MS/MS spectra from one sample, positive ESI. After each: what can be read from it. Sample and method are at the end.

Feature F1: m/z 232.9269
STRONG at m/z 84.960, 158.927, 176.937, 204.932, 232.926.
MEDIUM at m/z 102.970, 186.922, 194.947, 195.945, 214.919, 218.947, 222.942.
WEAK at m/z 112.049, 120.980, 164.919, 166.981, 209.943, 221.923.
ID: Reads as inorganic or metal-containing ion. (p = 0.80). RT 14 s.

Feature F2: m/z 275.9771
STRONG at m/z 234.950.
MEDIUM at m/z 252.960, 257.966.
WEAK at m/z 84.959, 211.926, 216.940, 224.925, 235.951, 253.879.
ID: Reads as inorganic or metal-containing ion. (p = 0.80). RT 14 s.

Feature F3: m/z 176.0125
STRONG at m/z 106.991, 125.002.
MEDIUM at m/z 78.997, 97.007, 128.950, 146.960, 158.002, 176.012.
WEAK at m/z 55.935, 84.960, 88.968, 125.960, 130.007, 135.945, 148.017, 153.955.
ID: Likely calcium adduct ion: CaC6H6N3O+. A better scan would help confirm this. (p = 0.78). RT 15 s.

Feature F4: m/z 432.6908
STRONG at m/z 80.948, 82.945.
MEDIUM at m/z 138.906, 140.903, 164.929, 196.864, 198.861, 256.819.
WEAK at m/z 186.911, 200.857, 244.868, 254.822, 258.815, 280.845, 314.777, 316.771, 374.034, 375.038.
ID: Reads as inorganic or metal-containing ion. (p = 0.80). RT 18 s.

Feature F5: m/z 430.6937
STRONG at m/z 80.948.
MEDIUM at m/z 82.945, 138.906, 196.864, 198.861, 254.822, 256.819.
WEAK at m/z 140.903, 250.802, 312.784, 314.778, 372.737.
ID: Reads as inorganic or metal-containing ion. (p = 0.80). RT 18 s.

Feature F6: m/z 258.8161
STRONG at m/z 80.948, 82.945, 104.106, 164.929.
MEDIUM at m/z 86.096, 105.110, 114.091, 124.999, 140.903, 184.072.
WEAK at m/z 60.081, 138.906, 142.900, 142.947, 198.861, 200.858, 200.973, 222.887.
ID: Reads as inorganic or metal-containing ion. (p = 0.80). RT 19 s.

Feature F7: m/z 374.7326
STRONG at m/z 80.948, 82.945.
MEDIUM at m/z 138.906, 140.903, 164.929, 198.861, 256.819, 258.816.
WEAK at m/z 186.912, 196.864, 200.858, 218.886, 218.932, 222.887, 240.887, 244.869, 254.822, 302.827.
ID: Reads as inorganic or metal-containing ion. (p = 0.80). RT 19 s.

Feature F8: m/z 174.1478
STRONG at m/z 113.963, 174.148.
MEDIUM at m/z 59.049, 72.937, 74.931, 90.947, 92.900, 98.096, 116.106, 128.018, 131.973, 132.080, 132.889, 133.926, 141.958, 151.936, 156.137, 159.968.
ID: Likely formula C9H19NO2 ([M+H]+, ion C9H20NO2+). RT 20 s.

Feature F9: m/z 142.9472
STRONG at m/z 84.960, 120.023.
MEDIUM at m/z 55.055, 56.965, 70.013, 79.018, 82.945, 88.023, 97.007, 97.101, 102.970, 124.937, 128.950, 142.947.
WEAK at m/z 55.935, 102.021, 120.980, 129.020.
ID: Losses from the precursor: H2O to 124.937. RT 20 s.

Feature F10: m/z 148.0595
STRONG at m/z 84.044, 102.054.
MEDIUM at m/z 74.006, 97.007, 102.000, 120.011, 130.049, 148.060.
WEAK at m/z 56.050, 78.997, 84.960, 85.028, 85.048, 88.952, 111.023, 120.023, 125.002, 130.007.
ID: Likely glutamic acid, NC(CCC(=O)O)C(=O)O (C5H9NO4, [M+H]+). (p = 0.80). RT 20 s.
Possible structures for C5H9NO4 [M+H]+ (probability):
  glutamic acid, NC(CCC(=O)O)C(=O)O 0.80
  2-hydroxyglutaramic acid, NC(=O)CCC(O)C(=O)O 0.04
  other 0.16
Assigned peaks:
  84.044 C4H6NO+ (loss of CH2O2 + H2O)
  102.054 C4H8NO2+ (loss of CH2O2)
  130.049 C5H8NO3+ (loss of H2O)
  148.060 C5H10NO4+ (precursor)

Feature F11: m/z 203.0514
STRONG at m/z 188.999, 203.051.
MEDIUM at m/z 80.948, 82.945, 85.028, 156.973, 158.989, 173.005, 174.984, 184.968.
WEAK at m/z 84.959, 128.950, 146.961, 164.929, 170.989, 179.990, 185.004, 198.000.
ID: Likely iron adduct ion: FeC11H15+. (p = 0.92). RT 21 s.

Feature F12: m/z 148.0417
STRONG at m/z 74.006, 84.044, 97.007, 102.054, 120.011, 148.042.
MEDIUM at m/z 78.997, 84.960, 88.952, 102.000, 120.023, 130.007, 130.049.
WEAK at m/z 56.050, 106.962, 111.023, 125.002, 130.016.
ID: Best ion formula, uncertain: C5H10NO2S+. (p = 0.53). RT 22 s.
Assigned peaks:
  74.006 C2H4NS+ (loss of C3H6O2)
  84.044 C4H6NO+ (loss of CH4OS)
  102.000 C3H4NOS+ (loss of C2H6O)
  102.054 C4H8NO2+ (loss of CH2S)
  120.011 C3H6NO2S+ (loss of C2H4)
  148.042 C5H10NO2S+ (precursor)

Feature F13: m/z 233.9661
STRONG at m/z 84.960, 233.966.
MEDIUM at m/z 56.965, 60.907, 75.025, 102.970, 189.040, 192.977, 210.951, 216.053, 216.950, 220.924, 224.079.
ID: Reads as metal adduct ion. A better scan would help confirm this. (p = 0.71). RT 27 s.

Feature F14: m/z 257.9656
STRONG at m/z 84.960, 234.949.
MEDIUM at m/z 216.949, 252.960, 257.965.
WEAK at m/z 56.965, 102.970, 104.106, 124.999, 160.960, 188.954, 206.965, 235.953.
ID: Reads as inorganic or metal-containing ion. (p = 0.80). RT 27 s.

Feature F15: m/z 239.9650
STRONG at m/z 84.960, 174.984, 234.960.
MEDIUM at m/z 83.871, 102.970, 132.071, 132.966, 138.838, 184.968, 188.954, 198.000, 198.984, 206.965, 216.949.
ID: Reads as inorganic or metal-containing ion. (p = 0.80). RT 29 s.

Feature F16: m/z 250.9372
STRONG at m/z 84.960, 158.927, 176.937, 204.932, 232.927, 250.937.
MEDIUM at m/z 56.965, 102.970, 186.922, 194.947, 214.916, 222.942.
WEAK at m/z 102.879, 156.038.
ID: Reads as inorganic or metal-containing ion. (p = 0.80). RT 35 s.

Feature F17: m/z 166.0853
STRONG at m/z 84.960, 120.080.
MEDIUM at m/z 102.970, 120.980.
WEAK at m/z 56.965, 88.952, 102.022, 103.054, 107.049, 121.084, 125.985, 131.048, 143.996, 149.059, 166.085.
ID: Likely Phenylalanine, NC(Cc1ccccc1)C(=O)O (C9H11NO2, [M+H]+). Much of the strong signal is not assigned to this ion. RT 37 s.

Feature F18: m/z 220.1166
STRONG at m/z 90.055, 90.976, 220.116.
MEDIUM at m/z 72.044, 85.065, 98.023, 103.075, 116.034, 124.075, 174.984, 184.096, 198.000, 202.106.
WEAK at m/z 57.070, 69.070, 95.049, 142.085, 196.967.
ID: Likely pantothenic acid, CC(C)(CO)C(O)C(=O)NCCC(=O)O (C9H17NO5, [M+H]+). (p = 0.82). RT 38 s.
Possible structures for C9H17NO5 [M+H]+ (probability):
  pantothenic acid, CC(C)(CO)C(O)C(=O)NCCC(=O)O 0.82
  other 0.18
Assigned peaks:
  72.044 C3H6NO+
  85.065 C5H9O+
  90.055 C3H8NO2+
  98.023 C4H4NO2+
  103.075 C5H11O2+ from *C(O)C(C)(C)CO
  116.034 C4H6NO3+ from *C(=O)NCCC(=O)O
  124.075 C7H10NO+ (loss of C2H8O4)
  184.096 C9H14NO3+ (loss of 2 H2O)
  202.106 C9H16NO4+ (loss of H2O)
  220.116 C9H18NO5+ (precursor)

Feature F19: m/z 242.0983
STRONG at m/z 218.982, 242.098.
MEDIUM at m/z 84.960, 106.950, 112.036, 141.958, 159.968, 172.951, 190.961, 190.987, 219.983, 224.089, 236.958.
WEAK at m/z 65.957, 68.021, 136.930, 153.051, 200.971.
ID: The ion is C9H17NNaO5+. This ion alone may not settle the call. Much of the strong signal is not assigned to this ion. RT 39 s.

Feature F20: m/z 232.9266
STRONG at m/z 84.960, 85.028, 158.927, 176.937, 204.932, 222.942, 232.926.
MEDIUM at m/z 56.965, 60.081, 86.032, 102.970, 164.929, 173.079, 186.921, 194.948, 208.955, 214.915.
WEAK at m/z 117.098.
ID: Reads as inorganic or metal-containing ion. (p = 0.80). RT 42 s.

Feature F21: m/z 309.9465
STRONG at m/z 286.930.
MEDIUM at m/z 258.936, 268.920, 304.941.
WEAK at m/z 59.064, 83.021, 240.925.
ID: Reads as inorganic or metal-containing ion. (p = 0.80). RT 43 s.

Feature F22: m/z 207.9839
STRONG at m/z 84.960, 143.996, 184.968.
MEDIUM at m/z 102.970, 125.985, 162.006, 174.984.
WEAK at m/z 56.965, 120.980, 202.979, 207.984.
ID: Reads as inorganic or metal-containing ion. (p = 0.80). RT 47 s.

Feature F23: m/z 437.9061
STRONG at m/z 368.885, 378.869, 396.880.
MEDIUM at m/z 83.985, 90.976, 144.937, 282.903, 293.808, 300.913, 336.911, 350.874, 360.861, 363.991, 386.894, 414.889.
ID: Reads as inorganic or metal-containing ion. (p = 0.80). RT 53 s.

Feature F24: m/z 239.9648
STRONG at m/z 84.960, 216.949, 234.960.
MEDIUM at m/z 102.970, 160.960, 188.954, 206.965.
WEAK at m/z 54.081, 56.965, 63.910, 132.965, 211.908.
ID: Reads as inorganic or metal-containing ion. (p = 0.80). RT 59 s.

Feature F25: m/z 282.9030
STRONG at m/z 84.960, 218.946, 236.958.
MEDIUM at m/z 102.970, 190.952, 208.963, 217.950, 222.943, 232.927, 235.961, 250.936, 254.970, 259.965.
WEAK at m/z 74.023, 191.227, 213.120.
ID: Reads as inorganic or metal-containing ion. (p = 0.80). RT 63 s.

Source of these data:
Organism: Homo sapiens
Preparation in this study: Cell extracts analysed by UPLC (ACQUITY I-Class) coupled to Q Exactive HRMS/MS in positive ionisation mode; apolar metabolites focused.
This injection: method: positive mode LC-MS, Q Exactive; treatment: sham control; material: cancer cell extract
Project: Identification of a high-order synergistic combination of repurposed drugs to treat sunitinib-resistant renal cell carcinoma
Tags: cancer cells
